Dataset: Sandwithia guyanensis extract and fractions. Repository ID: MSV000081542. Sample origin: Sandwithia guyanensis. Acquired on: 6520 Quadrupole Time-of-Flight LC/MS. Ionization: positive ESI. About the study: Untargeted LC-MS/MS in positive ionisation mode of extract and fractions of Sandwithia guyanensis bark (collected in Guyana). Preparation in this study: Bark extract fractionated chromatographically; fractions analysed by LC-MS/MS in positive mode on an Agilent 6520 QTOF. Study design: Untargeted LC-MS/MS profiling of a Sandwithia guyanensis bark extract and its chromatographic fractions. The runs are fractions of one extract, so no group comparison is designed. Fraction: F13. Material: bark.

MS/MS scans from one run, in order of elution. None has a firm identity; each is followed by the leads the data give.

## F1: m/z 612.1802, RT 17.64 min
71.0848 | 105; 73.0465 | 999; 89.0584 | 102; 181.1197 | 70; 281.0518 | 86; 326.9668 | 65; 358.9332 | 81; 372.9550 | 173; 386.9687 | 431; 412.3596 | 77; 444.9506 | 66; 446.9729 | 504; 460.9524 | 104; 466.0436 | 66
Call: Likely siloxane background ion. (p = 0.95)

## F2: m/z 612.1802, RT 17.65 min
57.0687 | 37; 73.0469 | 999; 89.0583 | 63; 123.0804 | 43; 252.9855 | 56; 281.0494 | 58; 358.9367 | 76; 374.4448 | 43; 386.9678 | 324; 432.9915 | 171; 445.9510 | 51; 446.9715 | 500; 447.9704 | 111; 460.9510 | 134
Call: Likely siloxane background ion. (p = 0.95)

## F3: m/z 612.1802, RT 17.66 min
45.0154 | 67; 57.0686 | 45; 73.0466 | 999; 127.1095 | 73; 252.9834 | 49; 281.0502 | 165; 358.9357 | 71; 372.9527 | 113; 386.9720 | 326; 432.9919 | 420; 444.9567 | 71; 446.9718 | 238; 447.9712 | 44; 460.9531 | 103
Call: Likely siloxane background ion. (p = 0.95)

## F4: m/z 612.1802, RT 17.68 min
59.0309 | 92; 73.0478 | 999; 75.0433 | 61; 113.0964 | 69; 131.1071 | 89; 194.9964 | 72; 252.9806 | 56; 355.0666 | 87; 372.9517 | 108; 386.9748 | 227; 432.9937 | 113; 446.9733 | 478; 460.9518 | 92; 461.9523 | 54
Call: Likely siloxane background ion. (p = 0.95)

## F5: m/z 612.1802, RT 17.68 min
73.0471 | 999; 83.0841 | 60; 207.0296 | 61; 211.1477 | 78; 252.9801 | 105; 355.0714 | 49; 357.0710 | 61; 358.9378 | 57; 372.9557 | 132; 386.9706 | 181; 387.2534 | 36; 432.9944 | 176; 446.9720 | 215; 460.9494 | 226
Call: Likely siloxane background ion. (p = 0.95)

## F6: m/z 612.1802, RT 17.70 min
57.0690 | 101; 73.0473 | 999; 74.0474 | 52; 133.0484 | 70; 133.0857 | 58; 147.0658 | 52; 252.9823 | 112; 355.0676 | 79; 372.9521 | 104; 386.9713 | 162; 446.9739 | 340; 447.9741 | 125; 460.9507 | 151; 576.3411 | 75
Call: Likely siloxane background ion. (p = 0.95)

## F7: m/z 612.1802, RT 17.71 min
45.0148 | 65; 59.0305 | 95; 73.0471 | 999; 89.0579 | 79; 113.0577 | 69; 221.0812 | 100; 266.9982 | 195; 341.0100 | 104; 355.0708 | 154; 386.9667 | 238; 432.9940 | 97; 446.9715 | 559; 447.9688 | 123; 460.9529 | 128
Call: Likely siloxane background ion. (p = 0.95)

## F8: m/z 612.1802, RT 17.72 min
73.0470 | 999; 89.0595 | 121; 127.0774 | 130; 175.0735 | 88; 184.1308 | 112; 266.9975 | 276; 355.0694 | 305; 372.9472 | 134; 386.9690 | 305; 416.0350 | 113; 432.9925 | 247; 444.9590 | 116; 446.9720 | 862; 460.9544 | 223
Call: Likely siloxane background ion. (p = 0.95)

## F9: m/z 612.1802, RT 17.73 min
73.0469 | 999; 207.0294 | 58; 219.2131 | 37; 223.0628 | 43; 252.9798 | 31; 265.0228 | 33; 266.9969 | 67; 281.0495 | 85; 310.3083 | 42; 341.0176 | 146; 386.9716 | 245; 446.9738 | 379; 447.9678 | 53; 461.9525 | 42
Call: Likely siloxane background ion. (p = 0.95)

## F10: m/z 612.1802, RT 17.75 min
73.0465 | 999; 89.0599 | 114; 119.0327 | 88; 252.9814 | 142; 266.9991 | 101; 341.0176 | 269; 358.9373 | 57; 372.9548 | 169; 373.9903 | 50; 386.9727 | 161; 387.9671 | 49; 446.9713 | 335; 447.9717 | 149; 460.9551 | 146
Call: Likely siloxane background ion. (p = 0.95)

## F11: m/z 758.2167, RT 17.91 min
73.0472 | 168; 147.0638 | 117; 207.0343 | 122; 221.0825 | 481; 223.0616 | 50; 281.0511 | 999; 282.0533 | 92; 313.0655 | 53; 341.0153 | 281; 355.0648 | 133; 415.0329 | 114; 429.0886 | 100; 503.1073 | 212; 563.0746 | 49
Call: Likely siloxane background ion. (p = 0.95)

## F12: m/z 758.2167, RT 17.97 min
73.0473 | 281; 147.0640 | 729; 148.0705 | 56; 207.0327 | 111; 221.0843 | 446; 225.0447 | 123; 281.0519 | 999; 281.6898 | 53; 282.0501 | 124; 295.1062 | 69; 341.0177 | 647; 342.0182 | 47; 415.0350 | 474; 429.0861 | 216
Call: Likely siloxane background ion. (p = 0.95)

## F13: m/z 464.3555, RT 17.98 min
57.0700 | 535 C4H9+ from *CCCC; 171.1378 | 999 C10H19O2+ from *CCOC(=O)C(CC)CCCC; 215.1643 | 132 C12H23O3+ from *CCOCCOC(=O)C(CC)CCCC; 233.7910 | 38; 335.7523 | 23; 347.7025 | 40; 378.4489 | 34; 446.2808 | 53
Call: [M+NH4]+ of C24H46O7, probably Tetraethylene glycol di(2-ethylhexanoate), CCCCC(CC)C(=O)OCCOCCOCCOCCOC(=O)C(CC)CCCC. Likely class: Fatty Acyls. This scan alone may not settle the call. (p = 0.85).
Candidates for C24H46O7 [M+NH4]+, with the chance of each: Tetraethylene glycol di(2-ethylhexanoate), CCCCC(CC)C(=O)OCCOCCOCCOCCOC(=O)C(CC)CCCC (85%); other (15%)

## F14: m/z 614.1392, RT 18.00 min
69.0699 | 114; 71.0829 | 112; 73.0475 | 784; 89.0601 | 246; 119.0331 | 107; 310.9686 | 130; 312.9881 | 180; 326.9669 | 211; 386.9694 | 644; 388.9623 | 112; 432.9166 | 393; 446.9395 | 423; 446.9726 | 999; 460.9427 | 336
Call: Small ions: 89.0601 C4H9O2+, 69.0699 C5H9+. Formula: undetermined. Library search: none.

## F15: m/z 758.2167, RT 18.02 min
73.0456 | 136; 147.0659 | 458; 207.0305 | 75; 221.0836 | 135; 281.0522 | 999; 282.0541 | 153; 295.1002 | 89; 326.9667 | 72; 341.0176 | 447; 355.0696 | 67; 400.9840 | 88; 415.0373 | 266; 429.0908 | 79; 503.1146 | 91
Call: Likely siloxane background ion. (p = 0.95)

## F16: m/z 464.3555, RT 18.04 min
57.0703 | 231 C4H9+ from *CCCC; 73.0458 | 100; 149.1319 | 48 C11H17+; 164.1490 | 33; 171.1376 | 999 C10H19O2+ from *CCOC(=O)C(CC)CCCC
Call: [M+NH4]+ of C24H46O7, probably Tetraethylene glycol di(2-ethylhexanoate), CCCCC(CC)C(=O)OCCOCCOCCOCCOC(=O)C(CC)CCCC. (p = 0.90).
Candidates for C24H46O7 [M+NH4]+, with the chance of each: Tetraethylene glycol di(2-ethylhexanoate), CCCCC(CC)C(=O)OCCOCCOCCOCCOC(=O)C(CC)CCCC (90%); other (10%)

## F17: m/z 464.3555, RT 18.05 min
55.0171 | 107 C3H3O+; 57.0702 | 428 C4H9+ from *CCCC; 59.0502 | 76; 85.0658 | 26; 120.0863 | 20; 171.1376 | 999 C10H19O2+ from *CCOC(=O)C(CC)CCCC
Call: [M+NH4]+ of C24H46O7, probably Tetraethylene glycol di(2-ethylhexanoate), CCCCC(CC)C(=O)OCCOCCOCCOCCOC(=O)C(CC)CCCC. Likely class: Fatty Acyls. (p = 0.89).
Candidates for C24H46O7 [M+NH4]+, with the chance of each: Tetraethylene glycol di(2-ethylhexanoate), CCCCC(CC)C(=O)OCCOCCOCCOCCOC(=O)C(CC)CCCC (89%); other (11%)

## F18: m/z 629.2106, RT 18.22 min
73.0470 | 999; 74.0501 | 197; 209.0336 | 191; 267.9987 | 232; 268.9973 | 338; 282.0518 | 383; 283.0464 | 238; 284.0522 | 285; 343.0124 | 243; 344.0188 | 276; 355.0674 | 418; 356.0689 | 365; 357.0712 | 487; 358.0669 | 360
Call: Formula: undetermined. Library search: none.

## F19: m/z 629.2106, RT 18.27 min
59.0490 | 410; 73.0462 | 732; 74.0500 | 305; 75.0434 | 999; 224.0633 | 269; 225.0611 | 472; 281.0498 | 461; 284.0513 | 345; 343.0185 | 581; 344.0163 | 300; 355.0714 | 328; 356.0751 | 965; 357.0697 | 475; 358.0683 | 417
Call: Small ions: 75.0434 C3H7O2+, 59.0490 C3H7O+. Formula: undetermined. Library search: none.

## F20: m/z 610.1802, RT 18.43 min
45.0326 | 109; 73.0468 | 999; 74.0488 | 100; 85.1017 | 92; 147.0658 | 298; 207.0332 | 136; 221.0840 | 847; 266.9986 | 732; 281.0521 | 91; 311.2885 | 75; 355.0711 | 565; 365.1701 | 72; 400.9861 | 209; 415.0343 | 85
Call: Likely siloxane background ion. (p = 0.95)

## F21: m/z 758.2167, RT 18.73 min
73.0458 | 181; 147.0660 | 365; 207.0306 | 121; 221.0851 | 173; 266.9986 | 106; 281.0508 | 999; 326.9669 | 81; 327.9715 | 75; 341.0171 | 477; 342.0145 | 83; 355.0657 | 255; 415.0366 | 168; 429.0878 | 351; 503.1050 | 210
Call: Likely siloxane background ion. (p = 0.95)

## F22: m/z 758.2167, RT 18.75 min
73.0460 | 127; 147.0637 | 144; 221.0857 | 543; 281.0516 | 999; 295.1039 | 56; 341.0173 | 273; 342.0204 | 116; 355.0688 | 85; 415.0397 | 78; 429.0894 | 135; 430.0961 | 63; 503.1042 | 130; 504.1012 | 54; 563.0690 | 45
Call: Likely siloxane background ion. (p = 0.95)

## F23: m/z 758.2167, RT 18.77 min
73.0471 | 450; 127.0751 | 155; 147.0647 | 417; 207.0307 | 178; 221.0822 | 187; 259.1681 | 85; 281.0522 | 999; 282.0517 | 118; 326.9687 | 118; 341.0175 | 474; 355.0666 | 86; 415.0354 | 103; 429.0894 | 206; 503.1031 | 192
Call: Likely siloxane background ion. (p = 0.95)

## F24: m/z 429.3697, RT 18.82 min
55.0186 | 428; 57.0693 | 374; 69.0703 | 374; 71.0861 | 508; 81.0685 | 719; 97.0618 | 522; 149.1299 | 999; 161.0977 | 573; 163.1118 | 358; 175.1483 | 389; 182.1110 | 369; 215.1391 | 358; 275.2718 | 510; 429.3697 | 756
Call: Small ions: 163.1118 C11H15O+, 71.0861 C5H11+, 69.0703 C5H9+, 57.0693 C4H9+, 55.0186 C3H3O+. Formula: undetermined. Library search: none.

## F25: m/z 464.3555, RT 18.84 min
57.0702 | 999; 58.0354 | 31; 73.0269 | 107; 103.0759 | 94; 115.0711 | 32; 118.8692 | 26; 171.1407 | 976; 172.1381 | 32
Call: The ion is C24H50NO7+. This scan alone may not settle the call.

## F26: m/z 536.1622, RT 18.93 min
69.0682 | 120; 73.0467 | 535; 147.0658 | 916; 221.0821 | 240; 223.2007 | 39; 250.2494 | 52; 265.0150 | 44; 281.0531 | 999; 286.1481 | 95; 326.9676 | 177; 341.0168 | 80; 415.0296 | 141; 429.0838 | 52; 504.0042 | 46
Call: Likely siloxane background ion. (p = 0.95)

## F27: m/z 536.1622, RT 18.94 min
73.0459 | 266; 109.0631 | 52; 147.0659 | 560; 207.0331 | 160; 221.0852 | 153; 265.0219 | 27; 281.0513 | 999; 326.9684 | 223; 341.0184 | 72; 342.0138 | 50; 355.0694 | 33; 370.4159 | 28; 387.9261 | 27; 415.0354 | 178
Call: Likely siloxane background ion. (p = 0.95)

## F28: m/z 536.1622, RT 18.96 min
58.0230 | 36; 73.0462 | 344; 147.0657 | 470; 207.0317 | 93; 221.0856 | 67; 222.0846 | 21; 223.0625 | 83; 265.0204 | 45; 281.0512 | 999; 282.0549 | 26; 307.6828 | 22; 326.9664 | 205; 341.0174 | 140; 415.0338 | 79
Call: Likely siloxane background ion. (p = 0.95)

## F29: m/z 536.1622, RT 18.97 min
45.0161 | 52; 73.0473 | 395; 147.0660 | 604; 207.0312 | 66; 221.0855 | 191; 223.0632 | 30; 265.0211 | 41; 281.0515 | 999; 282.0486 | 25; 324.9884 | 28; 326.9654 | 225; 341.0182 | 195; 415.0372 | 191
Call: Likely siloxane background ion. (p = 0.95)
